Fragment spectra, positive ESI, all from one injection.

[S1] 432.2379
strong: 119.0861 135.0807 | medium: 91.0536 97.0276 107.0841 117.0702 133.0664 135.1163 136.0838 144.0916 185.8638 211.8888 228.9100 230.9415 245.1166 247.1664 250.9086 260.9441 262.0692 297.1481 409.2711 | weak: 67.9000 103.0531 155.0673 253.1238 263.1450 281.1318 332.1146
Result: Composition C24H34NO6+; not identified further. This scan alone may not settle the call. Elutes at 372 s.

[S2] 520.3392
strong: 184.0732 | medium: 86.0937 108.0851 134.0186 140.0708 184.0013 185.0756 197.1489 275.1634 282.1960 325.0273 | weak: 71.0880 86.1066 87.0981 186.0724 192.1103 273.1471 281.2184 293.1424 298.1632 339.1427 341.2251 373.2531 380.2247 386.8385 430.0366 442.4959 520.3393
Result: Ion C26H51NO7P+, likely [M+H]+ of C26H50NO7P; structure open. Likely class: Glycerophospholipids. Elutes at 391 s.

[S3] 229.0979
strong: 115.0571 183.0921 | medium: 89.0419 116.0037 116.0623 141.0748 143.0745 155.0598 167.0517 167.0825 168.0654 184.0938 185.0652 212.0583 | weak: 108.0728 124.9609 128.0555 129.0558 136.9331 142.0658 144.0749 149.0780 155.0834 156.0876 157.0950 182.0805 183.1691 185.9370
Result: Mass differences fit CH2O2 to 183.0921. Assigned ions: 183.0921 C12H11N2+, 155.0598 C10H7N2+, 142.0658 C10H8N+. Tentative composition C13H13N2O2+. Elutes at 188 s.

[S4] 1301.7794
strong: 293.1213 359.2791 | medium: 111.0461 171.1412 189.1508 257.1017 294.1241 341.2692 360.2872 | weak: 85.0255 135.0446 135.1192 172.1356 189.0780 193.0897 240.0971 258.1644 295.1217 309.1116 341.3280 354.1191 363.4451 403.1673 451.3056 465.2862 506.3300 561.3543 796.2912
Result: Main product ions: 359.2791 C20H39O5+, 293.1213 C12H21O8+. Ion C64H117O26+, likely [M+H]+ of C64H116O26; structure open. Elutes at 422 s.

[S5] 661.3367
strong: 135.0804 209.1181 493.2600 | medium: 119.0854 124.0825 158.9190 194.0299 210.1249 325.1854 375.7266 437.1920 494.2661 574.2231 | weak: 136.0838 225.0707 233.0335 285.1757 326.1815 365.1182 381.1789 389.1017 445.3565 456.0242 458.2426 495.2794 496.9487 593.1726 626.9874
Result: Tentative composition C39H49O9+. Elutes at 373 s.
Possible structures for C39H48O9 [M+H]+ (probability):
  COC(O)COc1ccc(C(C)(C)c2ccc(OCC(O)COc3ccc(C(C)(C)c4ccc(OCC(O)OC)cc4)cc3)cc2)cc1 0.20
  CC(C)(c1ccc(OCC(O)CO)cc1)c1ccc(OCC(O)COc2ccc(C(C)(C)c3ccc(OCC(O)CO)cc3)cc2)cc1 0.19
  other 0.61

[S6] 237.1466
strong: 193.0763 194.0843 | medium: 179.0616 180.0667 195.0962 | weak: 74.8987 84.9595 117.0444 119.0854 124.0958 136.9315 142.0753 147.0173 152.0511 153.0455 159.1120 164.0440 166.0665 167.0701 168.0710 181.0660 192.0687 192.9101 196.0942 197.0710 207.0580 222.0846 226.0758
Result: Small ions: 119.0854 C9H11+. Elutes at 330 s.

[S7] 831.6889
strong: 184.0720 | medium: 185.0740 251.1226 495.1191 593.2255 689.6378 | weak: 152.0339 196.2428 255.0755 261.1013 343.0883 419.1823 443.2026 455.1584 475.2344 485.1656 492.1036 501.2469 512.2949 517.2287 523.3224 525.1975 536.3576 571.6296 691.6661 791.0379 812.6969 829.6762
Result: Tentative composition C47H96N2O7P+. Elutes at 456 s.

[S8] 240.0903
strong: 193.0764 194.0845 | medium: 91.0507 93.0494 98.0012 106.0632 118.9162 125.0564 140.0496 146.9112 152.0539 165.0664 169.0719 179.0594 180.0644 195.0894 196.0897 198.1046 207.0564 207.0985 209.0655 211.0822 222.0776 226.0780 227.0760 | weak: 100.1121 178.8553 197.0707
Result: Mass differences fit CH2O2 to 194.0845. Main product ions: 222.0776 C8H16NO4S+, 194.0845 C7H16NO3S+, 100.1121 C6H14N+. Tentative composition C8H18NO5S+. Elutes at 295 s.

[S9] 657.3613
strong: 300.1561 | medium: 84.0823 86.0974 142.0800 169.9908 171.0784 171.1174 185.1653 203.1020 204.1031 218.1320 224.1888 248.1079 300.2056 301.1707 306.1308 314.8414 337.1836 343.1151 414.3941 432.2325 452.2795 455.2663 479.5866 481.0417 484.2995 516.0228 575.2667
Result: Small ions: 171.1174 C13H15+, 86.0974 C5H12N+. Often a marker: 86.0974 (leucine or isoleucine immonium); isomers are possible. Elutes at 212 s.

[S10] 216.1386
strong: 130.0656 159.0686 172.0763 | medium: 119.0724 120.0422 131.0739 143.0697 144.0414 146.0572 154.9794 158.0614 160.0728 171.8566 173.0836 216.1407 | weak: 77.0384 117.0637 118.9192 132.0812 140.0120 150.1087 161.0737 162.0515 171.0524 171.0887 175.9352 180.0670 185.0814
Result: Ion C14H18NO+, likely [M+H]+ of C14H17NO; structure open. This scan alone may not settle the call. Elutes at 270 s.
Possible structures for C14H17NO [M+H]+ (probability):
  Pseudane V, CCCCCc1cc(=O)c2ccccc2[nH]1 0.19
  2-isopentylquinoline-4-one, CC(C)CCc1cc(=O)c2ccccc2[nH]1 0.04
  other 0.77

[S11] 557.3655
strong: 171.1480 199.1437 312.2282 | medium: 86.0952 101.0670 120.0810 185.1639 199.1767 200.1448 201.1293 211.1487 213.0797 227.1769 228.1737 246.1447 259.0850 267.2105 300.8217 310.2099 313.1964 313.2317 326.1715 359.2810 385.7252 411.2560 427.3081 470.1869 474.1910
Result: Tentative composition C26H49N6O7+. Elutes at 217 s.

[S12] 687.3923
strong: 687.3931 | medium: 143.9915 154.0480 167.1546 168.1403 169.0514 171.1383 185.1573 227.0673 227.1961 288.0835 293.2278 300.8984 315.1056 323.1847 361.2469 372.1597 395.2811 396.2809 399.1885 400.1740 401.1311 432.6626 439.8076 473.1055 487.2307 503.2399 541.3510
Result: Tentative composition C33H60NaO13+. This scan alone may not settle the call. Elutes at 440 s.

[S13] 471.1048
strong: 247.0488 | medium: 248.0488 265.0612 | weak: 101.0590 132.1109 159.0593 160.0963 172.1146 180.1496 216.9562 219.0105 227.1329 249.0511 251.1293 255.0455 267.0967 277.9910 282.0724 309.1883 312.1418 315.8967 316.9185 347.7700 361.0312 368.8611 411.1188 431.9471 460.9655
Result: Tentative formulas, best first: C19H23N2O10S+ 0.12; C23H23N2O5S2+ 0.11. Elutes at 287 s.

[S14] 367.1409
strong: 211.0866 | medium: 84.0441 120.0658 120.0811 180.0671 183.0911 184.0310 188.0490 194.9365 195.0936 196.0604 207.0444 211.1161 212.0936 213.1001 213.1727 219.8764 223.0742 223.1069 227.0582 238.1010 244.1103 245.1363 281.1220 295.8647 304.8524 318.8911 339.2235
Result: Small ions: 120.0811 C8H10N+, 120.0658 C4H10NO3+, 84.0441 C4H6NO+. Often a marker: 84.0441 (glutamate or glutamine fragment); isomers are possible. Tentative formulas, best first: C19H19N4O4+ 0.09. Elutes at 238 s.

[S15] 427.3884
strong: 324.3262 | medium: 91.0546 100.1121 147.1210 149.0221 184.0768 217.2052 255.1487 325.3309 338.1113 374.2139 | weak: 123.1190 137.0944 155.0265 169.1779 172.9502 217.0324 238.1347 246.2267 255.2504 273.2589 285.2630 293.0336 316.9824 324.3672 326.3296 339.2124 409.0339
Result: Ion C25H51N2O3+, likely [M+H]+ of C25H50N2O3; structure open. This scan alone may not settle the call. Elutes at 446 s.
Possible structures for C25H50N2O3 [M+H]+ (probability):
  carboxymethyl-dimethyl-[3-(octadecanoylamino)propyl]azanium, CCCCCCCCCCCCCCCCCC(=O)NCCC[N+](C)(C)CC(=O)[O-] 0.36
  CC(C)CCCCCCCCCCCCCCC(=O)NCCC[N+](C)(C)CC(=O)[O-] 0.08
  other 0.56

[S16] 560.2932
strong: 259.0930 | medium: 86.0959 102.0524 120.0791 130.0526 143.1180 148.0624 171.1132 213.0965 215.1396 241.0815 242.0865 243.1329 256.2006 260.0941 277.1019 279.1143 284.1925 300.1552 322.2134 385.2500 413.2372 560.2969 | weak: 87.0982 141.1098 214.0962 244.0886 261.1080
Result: Tentative composition C24H42N5O10+. Elutes at 192 s.

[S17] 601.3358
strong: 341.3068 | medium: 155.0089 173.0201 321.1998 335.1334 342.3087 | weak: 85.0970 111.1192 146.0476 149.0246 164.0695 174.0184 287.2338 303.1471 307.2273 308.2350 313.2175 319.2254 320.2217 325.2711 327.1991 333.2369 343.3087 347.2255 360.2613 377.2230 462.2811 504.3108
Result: Probably LPI 18:0, C27H53O12P, as [M+H]+. Elutes at 446 s.

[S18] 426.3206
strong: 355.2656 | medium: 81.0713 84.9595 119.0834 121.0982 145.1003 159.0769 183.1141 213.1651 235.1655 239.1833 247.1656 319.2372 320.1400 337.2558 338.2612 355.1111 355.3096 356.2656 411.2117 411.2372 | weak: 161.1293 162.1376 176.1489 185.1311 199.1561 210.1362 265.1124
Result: Fragments: 213.1651 C16H21+, 185.1311 C14H17+, 145.1003 C11H13+. Composition C24H44NO5+; not identified further. Elutes at 333 s.

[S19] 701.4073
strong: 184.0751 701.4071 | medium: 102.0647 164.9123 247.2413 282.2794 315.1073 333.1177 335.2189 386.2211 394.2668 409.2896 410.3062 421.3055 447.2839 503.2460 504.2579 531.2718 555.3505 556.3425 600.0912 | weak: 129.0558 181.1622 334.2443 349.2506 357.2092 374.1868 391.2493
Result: Mass differences fit C6H10O4 to 555.3505. Elutes at 459 s.

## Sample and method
Sample origin: Pseudomonas aeruginosa
MS platform: maXis
This injection: treatment: no bicarbonate (control); strain: PACF08
Title: Bicarbonate and Pseudomonas 3D
Keywords: 3D Microbial culture
